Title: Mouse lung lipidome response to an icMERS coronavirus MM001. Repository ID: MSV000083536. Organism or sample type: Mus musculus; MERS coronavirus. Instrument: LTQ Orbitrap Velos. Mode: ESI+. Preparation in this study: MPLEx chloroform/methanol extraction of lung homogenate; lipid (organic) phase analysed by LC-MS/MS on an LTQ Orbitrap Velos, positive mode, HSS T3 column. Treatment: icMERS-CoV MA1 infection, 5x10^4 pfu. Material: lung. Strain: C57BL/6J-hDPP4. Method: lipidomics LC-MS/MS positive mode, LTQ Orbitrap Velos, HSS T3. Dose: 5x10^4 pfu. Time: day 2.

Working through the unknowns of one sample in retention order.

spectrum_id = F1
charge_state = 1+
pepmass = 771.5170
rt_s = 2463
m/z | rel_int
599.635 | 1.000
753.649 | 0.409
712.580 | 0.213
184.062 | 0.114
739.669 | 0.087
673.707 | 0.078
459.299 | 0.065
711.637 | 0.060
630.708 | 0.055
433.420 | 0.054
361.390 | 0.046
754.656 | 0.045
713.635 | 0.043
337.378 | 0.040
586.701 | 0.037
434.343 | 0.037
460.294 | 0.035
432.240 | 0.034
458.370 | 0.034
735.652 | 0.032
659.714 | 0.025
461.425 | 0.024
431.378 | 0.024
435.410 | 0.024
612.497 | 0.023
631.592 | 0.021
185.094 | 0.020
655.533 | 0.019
Ion formula C42H76O10P+; adduct and structure open. This scan alone may not settle the call. Much of the strong signal is not assigned to this ion.

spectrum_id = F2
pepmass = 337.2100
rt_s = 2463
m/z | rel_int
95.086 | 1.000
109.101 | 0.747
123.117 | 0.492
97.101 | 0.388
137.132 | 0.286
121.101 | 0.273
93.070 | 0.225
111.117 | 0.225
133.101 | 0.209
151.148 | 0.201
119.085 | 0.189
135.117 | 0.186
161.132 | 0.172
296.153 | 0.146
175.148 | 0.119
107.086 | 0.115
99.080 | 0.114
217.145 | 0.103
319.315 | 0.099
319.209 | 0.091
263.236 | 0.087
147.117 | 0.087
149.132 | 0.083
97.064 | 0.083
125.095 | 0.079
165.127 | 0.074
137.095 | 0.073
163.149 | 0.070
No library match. Ranked ion formulas (unconfirmed): C18H29N2O4+ 0.10. By mass alone: 163.149 C12H19+, 161.132 C12H17+, 151.148 C11H19+, 147.117 C11H15+, 137.132 C10H17+, 135.117 C10H15+, 133.101 C10H13+, 123.117 C9H15+, 121.101 C9H13+, 111.117 C8H15+, 109.101 C8H13+, 107.086 C8H11+, 97.101 C7H13+, 95.086 C7H11+, 93.070 C7H9+.

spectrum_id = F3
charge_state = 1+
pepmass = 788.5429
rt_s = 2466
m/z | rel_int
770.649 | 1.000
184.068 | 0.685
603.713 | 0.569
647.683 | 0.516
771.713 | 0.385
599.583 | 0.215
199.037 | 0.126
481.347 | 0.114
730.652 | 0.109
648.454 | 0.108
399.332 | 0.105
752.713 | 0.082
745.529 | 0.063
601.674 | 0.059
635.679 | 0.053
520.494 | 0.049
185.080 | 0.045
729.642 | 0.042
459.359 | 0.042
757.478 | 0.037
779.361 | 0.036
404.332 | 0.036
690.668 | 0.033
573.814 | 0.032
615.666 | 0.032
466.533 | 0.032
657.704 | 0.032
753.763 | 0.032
Tentative composition C42H79NO10P+. Much of the strong signal is not assigned to this ion.

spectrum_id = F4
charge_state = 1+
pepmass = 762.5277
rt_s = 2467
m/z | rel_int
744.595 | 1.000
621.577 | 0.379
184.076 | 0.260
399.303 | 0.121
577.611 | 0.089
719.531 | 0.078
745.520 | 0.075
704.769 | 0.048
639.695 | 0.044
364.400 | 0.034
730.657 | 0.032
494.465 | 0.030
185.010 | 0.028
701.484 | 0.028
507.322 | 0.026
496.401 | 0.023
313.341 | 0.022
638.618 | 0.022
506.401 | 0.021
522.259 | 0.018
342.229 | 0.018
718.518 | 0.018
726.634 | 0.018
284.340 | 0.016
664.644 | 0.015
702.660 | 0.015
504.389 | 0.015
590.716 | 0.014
Tentative composition C40H77NO10P+. Much of the strong signal is not assigned to this ion.

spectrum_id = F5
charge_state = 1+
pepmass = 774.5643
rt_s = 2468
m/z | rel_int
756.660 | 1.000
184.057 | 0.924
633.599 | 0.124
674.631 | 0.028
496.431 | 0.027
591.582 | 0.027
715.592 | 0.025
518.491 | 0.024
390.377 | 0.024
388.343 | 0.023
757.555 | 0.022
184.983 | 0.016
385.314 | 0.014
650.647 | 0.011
Tentative composition C42H81NO9P+.

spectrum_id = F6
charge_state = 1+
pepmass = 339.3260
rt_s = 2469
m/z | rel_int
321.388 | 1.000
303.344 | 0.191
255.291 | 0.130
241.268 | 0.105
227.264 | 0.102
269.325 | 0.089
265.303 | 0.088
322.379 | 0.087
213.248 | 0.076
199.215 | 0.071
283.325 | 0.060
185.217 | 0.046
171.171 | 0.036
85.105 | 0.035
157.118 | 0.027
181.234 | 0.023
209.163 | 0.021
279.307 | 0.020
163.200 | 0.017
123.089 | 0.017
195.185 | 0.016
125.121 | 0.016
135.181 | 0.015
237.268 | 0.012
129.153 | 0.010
Ion formula C22H43O2+; adduct and structure open. This scan alone may not settle the call. Much of the strong signal is not assigned to this ion.

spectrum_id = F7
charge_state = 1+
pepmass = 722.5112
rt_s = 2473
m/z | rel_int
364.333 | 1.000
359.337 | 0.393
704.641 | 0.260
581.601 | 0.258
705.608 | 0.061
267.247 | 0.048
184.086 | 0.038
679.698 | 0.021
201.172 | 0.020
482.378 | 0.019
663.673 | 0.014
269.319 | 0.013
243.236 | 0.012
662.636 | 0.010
Ion formula C41H73NO7P+; adduct and structure open. Likely class: Glycerophospholipids. This scan alone may not settle the call.

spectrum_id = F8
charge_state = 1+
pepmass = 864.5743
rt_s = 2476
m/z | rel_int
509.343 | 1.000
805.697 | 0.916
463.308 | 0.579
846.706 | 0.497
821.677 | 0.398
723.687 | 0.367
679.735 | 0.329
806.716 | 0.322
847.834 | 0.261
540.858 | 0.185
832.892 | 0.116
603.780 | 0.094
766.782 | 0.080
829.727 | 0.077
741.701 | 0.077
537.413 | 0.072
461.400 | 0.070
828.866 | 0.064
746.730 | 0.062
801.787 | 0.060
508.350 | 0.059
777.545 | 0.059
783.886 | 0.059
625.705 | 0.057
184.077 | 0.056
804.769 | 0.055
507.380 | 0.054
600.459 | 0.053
Tentative composition C48H83NO10P+. This scan alone may not settle the call. Much of the strong signal is not assigned to this ion.

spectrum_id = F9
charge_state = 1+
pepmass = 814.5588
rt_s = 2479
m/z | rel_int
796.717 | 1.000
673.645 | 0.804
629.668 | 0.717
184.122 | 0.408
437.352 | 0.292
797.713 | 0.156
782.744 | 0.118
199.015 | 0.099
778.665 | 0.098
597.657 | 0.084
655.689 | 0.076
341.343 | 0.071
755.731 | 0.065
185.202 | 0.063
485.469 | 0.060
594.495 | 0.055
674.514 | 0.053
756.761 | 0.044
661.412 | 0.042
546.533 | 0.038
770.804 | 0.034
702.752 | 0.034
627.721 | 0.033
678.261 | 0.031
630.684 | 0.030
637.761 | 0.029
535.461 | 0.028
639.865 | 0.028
Tentative composition C44H81NO10P+. Much of the strong signal is not assigned to this ion.

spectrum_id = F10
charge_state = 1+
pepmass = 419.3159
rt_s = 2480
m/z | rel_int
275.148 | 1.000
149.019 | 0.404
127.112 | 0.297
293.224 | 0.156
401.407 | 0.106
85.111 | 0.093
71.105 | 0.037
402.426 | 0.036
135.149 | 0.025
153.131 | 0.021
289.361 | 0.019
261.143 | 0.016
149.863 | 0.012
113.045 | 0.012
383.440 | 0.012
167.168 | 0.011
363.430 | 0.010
Ion formula C26H43O4+; adduct and structure open. This scan alone may not settle the call. Much of the strong signal is not assigned to this ion.

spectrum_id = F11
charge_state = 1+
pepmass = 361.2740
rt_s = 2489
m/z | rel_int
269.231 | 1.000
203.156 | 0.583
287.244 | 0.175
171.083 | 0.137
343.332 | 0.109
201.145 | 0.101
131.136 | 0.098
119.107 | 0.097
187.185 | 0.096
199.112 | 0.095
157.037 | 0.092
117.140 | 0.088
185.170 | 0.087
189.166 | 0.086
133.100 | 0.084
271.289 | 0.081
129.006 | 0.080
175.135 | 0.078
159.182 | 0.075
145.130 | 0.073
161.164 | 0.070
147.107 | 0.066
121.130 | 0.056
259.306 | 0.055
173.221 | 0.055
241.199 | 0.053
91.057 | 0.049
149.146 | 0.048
Tentative composition C23H37O3+. Much of the strong signal is not assigned to this ion.

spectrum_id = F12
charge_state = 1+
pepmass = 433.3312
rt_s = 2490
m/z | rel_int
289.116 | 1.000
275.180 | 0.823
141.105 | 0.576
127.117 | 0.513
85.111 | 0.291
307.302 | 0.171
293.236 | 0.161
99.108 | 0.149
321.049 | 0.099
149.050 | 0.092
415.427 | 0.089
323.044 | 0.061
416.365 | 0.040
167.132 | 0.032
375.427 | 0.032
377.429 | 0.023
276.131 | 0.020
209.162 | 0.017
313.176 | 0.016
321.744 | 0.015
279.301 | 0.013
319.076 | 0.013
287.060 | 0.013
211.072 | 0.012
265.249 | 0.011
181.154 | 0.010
Tentative composition C27H45O4+. This scan alone may not settle the call. Much of the strong signal is not assigned to this ion.

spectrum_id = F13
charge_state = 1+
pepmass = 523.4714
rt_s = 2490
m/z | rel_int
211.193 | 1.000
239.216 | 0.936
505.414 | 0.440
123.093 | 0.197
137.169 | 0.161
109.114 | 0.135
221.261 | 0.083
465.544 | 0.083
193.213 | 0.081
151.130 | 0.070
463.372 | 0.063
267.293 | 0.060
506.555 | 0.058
Ion formula C33H63O4+; adduct and structure open. This scan alone may not settle the call.

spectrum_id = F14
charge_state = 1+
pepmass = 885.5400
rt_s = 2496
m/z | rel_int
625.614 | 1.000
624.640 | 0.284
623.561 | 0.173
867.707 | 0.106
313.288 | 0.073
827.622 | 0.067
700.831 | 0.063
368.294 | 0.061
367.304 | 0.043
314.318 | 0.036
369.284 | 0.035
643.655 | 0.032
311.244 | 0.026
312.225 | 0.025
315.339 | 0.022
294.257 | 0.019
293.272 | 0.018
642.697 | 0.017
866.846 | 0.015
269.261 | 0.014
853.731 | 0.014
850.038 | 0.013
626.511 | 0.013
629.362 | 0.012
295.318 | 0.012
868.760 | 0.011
Tentative composition C47H80O13P+. The selected precursor is its M+2 isotope peak.

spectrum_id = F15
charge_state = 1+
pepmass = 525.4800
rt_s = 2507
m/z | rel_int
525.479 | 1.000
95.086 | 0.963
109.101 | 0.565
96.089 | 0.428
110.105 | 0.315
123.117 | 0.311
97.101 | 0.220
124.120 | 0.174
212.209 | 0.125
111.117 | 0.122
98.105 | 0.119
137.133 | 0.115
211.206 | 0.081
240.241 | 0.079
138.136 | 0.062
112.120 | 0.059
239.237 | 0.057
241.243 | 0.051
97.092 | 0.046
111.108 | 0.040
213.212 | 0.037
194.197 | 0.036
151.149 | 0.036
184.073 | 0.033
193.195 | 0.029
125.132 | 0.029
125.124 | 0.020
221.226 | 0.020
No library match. Formula: undetermined. By mass alone: 137.133 C10H17+, 123.117 C9H15+, 111.117 C8H15+, 109.101 C8H13+, 97.101 C7H13+, 95.086 C7H11+.

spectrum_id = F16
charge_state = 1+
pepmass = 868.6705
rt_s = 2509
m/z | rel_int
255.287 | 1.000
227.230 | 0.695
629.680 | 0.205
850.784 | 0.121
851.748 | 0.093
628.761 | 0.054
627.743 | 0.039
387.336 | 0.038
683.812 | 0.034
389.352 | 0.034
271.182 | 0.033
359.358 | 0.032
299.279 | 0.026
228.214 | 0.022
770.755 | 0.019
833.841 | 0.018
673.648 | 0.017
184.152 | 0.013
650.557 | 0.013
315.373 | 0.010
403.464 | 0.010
Ion formula C46H94NO13+; adduct and structure open. This scan alone may not settle the call. Much of the strong signal is not assigned to this ion.

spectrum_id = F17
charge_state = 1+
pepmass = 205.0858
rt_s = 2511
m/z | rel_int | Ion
205.089 | 1.000 | 
107.085 | 0.424 | C8H11+ (C4H2O3 lost)
149.030 | 0.350 | 
91.056 | 0.320 | C7H7+
Tentative composition C12H13O3+.

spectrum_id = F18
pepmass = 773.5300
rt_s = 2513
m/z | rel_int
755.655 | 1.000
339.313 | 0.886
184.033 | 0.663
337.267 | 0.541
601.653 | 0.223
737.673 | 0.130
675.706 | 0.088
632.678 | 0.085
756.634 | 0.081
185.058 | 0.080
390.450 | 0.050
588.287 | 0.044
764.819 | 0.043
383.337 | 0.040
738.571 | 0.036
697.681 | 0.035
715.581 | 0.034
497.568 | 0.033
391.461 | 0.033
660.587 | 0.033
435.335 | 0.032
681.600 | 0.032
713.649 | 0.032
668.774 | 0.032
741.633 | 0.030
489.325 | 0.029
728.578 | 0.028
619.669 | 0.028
Tentative composition C42H78O10P+. Much of the strong signal is not assigned to this ion.

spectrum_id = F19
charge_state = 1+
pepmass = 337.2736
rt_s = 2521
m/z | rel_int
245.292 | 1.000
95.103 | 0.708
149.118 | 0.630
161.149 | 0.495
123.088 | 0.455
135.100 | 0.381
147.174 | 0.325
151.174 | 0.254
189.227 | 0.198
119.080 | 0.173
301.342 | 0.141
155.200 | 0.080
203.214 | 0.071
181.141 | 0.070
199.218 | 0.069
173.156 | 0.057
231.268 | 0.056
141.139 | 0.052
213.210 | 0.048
Ion formula C21H37O3+; adduct and structure open. This scan alone may not settle the call.
